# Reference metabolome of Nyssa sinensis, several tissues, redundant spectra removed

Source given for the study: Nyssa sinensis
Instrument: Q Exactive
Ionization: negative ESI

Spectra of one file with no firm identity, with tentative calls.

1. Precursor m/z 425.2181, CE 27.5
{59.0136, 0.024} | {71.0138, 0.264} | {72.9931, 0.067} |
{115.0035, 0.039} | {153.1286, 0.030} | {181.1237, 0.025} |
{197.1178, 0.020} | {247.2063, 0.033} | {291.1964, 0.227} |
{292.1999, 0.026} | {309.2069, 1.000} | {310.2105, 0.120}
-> Likely formula C22H34O8 ([M-H]-, ion C22H33O8-).
Peak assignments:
  71.0138: C3H3O2-
  72.9931: C2HO3-
  291.1964: C18H27O3-
  309.2069: C18H29O4-

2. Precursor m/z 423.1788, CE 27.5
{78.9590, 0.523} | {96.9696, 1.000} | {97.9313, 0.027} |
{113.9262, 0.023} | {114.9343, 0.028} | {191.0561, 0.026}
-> Tentative composition C18H32O9P-.
Peak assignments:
  78.9590: O3P-
  96.9696: H2O4P-

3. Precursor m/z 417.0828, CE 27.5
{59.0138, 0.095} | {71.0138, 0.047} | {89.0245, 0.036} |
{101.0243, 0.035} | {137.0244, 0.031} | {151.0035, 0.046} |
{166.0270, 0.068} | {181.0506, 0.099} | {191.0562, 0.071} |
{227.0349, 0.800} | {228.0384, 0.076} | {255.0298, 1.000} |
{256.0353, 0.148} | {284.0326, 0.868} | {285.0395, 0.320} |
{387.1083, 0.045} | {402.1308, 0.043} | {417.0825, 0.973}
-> Likely Juglanin, O=c1c(OC2OC(CO)C(O)C2O)c(-c2ccc(O)cc2)oc2cc(O)cc(O)c12 or a close isomer (C20H18O10, [M-H]-).
Ranked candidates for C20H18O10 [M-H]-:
  Juglanin, O=c1c(OC2OC(CO)C(O)C2O)c(-c2ccc(O)cc2)oc2cc(O)cc(O)c12 (0.20)
  Kaempferol-3-O-arabinoside, O=c1c(OC2OCC(O)C(O)C2O)c(-c2ccc(O)cc2)oc2cc(O)cc(O)c12 (0.14)
  none of these (0.66)
Peak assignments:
  59.0138: C2H3O2-
  71.0138: C3H3O2-
  181.0506: C9H9O4-
  227.0349: C13H7O4-
  284.0326: C15H8O6-•
  417.0825: C20H17O10- precursor

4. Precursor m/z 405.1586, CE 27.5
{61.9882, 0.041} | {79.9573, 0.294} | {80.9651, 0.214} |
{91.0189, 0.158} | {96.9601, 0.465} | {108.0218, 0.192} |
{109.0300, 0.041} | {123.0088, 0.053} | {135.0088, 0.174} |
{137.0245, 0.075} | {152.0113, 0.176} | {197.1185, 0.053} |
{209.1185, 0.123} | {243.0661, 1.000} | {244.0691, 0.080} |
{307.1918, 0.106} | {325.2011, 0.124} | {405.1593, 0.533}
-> Candidate ion formulas, none certain: C18H29O8S- 0.19. Losses from the precursor: SO3 to 325.2011.

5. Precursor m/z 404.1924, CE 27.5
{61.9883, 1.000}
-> Tentative composition C18H30NO9-.

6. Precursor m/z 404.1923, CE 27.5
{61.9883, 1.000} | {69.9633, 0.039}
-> Tentative composition C18H30NO9-.

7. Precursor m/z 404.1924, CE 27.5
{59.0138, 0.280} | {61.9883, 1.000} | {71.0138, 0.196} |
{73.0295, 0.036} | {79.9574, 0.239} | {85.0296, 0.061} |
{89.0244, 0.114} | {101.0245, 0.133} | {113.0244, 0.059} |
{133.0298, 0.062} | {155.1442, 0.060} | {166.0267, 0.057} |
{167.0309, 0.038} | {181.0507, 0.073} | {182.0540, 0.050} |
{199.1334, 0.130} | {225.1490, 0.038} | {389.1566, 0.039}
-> By mass alone: 155.1442 C10H19O-, 113.0244 C5H5O3-, 101.0245 C4H5O3-, 89.0244 C3H5O3-, 85.0296 C4H5O2-, 71.0138 C3H3O2-, 59.0138 C2H3O2-.

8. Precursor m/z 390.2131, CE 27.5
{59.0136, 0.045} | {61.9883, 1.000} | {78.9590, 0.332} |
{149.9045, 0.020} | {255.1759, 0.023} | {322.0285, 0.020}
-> Tentative composition C18H32NO8-.
Peak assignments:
  59.0136: C2H3O2-

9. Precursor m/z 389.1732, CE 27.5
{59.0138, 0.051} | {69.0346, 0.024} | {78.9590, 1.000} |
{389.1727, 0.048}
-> Tentative composition C18H30O7P-.
Peak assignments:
  59.0138: C2H3O2-
  78.9590: O3P-
  389.1727: C18H30O7P- precursor

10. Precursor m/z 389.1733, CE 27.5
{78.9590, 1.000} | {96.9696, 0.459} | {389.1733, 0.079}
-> Tentative composition C18H30O7P-.
Peak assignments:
  78.9590: O3P-
  96.9696: H2O4P-
  389.1733: C18H30O7P- precursor

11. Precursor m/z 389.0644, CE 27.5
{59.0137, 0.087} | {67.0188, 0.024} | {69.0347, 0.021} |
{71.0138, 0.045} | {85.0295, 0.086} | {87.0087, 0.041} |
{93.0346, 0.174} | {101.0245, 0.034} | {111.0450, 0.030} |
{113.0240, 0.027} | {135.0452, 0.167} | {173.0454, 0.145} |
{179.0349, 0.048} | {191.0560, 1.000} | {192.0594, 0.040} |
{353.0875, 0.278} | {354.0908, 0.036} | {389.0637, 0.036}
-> Tentatively Chlorogenic Acid, O=C(C=Cc1ccc(O)c(O)c1)OC1CC(O)(C(=O)O)CC(O)C1O (C16H18O9, [M+Cl]-).
Ranked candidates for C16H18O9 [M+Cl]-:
  Chlorogenic Acid, O=C(C=Cc1ccc(O)c(O)c1)OC1CC(O)(C(=O)O)CC(O)C1O (0.55)
  Cryptochlorogenic acid, O=C(C=Cc1ccc(O)c(O)c1)OC1C(O)CC(O)(C(=O)O)CC1O (0.14)
  1-Caffeoylquinic acid, O=C(C=Cc1ccc(O)c(O)c1)OC1(C(=O)O)CC(O)C(O)C(O)C1 (0.08)
  O=C(C=Cc1ccc(O)c(O)c1)OC(=O)C1(O)CC(O)C(O)C(O)C1 (0.07)
  none of these (0.16)
Peak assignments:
  59.0137: C2H3O2-
  71.0138: C3H3O2-
  85.0295: C4H5O2-
  87.0087: C3H3O3-
  93.0346: C6H5O-
  135.0452: C8H7O2-
  173.0454: C7H9O5-
  179.0349: C9H7O4-
  191.0560: C7H11O6-
  353.0875: C16H17O9-
  389.0637: C16H18ClO9- precursor

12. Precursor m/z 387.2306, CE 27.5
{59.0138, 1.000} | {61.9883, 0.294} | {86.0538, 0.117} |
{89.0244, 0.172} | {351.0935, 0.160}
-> By mass alone: 89.0244 C3H5O3-, 59.0138 C2H3O2-. Possible markers: 89.0244 (lactate).

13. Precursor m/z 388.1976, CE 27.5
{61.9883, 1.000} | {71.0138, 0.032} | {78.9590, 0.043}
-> Tentative composition C18H30NO8-.

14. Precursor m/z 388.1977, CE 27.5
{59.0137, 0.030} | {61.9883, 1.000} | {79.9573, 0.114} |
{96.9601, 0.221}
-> Tentative composition C18H30NO8-.

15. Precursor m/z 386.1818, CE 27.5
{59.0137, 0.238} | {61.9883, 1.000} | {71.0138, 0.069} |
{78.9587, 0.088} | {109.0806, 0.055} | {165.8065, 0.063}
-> Candidate ion formulas, none certain: C18H28NO8- 0.80. If C18H28NO8-: main product ions: 71.0138 C3H3O2-, 59.0137 C2H3O2-.
